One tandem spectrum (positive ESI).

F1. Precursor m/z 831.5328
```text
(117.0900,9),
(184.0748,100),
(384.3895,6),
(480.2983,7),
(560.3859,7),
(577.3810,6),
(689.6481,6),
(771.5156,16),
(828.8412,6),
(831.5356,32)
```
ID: Losses from the precursor: C2H4O2 to 771.5156. Elutes at 583 s.

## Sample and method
Organism listed for the study: Homo sapiens
Mass spectrometer: maXis
Preparation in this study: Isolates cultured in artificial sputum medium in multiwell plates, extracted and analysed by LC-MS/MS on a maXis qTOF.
Medium: artificial sputum medium
Material: culture
Title: CF Strains ASM Media
